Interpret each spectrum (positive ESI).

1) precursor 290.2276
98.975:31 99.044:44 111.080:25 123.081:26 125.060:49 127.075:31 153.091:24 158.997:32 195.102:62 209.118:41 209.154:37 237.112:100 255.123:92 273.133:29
Unknown. tR 2.0 min.

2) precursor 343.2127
95.049:40[C6H7O+] 95.086:48[C7H11+] 99.044:60[C5H7O2+] 105.034:100[C7H5O+] 107.085:40[C8H11+] 109.065:45[C7H9O+] 111.080:39[C7H11O+] 123.080:39[C8H11O+] 125.096:43[C8H13O+] 127.075:50[C7H11O2+] 163.075:81[C10H11O2+] 181.050:73[C9H9O4+] 291.159:50[C17H23O4+ (CH8O2 lost)] 309.169:61[C17H25O5+ (CH6O lost)]
Likely formula C18H30O6 ([M+H]+, ion C18H31O6+). tR 2.5 min.

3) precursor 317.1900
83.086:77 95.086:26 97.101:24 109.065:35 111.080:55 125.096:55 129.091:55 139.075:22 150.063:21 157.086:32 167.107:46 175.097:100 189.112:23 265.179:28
Fragments with one fitting formula: 97.101 C7H13+, 95.086 C7H11+, 83.086 C6H11+. tR 3.2 min.

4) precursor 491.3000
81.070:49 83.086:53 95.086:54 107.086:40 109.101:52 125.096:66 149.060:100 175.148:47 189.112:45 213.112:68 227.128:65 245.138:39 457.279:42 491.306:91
Fragments with one fitting formula: 109.101 C8H13+, 107.086 C8H11+, 95.086 C7H11+, 83.086 C6H11+, 81.070 C6H9+. Tentative formulas, best first: C28H43O7+ (95% of fragment height). tR 3.9 min.

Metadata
Organism: Homo sapiens
Instrument: Q Exactive
Study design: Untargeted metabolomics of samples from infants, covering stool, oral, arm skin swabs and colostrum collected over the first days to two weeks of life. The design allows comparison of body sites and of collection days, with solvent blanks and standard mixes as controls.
Extract: ethanol-water (9:1)
Method: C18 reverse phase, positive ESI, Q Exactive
Time: day 1
Material: arm skin swab
Tags: SEED, untargeted metabolomics, fecal
Repository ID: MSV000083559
